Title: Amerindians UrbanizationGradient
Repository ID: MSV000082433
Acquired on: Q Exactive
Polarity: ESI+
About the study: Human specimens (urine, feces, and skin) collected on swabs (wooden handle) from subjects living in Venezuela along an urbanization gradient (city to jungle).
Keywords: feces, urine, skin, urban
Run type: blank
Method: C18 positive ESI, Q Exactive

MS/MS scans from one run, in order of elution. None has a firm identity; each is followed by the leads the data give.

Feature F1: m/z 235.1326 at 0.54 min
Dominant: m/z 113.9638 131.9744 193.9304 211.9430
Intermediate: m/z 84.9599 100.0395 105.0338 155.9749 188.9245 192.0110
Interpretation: Composition C14H19O3+; not identified further. A better scan would help confirm this. Much of the strong signal is not assigned to this ion.

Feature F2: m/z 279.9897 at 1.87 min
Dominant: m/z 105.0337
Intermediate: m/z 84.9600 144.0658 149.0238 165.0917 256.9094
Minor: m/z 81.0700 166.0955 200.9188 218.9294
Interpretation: Unknown.

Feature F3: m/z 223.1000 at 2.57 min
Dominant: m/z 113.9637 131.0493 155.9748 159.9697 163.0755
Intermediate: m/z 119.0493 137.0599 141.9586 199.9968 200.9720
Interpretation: No annotation.

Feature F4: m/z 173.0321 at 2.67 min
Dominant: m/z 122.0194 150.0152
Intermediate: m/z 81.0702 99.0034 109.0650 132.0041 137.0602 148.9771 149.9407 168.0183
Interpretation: Unknown.

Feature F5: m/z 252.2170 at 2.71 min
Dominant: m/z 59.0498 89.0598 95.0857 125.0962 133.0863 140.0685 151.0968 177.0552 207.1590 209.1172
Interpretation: Losses from the precursor: C2H7N to 207.1590.

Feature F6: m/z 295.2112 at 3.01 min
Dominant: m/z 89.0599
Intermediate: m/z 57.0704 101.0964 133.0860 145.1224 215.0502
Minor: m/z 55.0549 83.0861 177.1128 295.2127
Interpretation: [M+H]+ of C14H30O6; best candidate, uncertain: 2-[2-[2-[2-(2-butoxyethoxy)ethoxy]ethoxy]ethoxy]ethanol, CCCCOCCOCCOCCOCCOCCO.
Chance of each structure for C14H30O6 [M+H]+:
- 67% 2-[2-[2-[2-(2-butoxyethoxy)ethoxy]ethoxy]ethoxy]ethanol, CCCCOCCOCCOCCOCCOCCO
- 33% none of these
Fragment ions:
- 55.0549 C4H7+
- 57.0704 C4H9+
- 89.0599 C4H9O2+
- 101.0964 C6H13O+
- 133.0860 C6H13O3+
- 145.1224 C8H17O2+
- 177.1128 C8H17O4+
- 295.2127 precursor

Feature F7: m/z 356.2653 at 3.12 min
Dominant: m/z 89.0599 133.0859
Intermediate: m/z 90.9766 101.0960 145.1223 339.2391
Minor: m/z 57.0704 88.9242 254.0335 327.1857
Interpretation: [M+NH4]+ of C16H34O7; best candidate, uncertain: CCCCOCCOCCOCCOCCOCCOCCO. Class: Organooxygen compounds.
Chance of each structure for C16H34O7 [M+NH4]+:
- 56% CCCCOCCOCCOCCOCCOCCOCCO
- 44% none of these
Fragment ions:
- 57.0704 C4H9+
- 89.0599 C4H9O2+
- 101.0960 C6H13O+
- 133.0859 C6H13O3+
- 145.1223 C8H17O2+
- 339.2391 C16H35O7+ (NH3 lost)

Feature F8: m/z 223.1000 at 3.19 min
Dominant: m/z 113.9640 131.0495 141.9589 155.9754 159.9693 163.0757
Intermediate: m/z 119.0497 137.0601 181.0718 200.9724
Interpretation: Unassigned.

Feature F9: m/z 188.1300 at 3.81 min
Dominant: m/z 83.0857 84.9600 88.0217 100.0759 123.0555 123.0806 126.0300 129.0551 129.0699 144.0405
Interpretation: Fragments with one fitting formula: 129.0699 C10H9+, 129.0551 C6H9O3+, 100.0759 C5H10NO+, 83.0857 C6H11+.

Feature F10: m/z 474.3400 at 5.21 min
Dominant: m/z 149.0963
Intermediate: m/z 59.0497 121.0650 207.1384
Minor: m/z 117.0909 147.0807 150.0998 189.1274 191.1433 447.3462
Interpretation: Candidate ion formulas, none certain: C23H49NNaO7+ (score 0.29, explains 83%); C29H48NO2S+ (score 0.15, explains 83%). Fragments with one fitting formula: 149.0963 C10H13O+, 121.0650 C8H9O+, 59.0497 C3H7O+.

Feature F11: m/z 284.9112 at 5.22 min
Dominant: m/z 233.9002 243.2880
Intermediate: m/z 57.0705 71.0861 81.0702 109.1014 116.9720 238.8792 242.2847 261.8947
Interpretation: Fragments with one fitting formula: 81.0702 C6H9+, 71.0861 C5H11+, 57.0705 C4H9+.

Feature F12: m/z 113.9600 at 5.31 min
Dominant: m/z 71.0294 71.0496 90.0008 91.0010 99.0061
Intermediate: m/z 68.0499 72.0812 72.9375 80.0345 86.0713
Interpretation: Not annotated.

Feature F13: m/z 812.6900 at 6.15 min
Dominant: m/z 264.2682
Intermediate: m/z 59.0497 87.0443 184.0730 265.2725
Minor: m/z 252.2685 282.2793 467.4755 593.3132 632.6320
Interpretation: Fragments with one fitting formula: 87.0443 C4H7O2+, 59.0497 C3H7O+.

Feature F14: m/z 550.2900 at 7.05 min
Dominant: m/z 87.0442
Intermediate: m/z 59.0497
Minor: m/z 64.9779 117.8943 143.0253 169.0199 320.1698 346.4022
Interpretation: Candidate ion formulas, none certain: C27H46NNaO7P+ (score 0.68, explains 82%). Top candidate: [M+Na]+ of C27H46NO7P. Assuming C27H46NNaO7P+: assigned ions: 87.0442 C4H7O2+, 59.0497 C3H7O+.
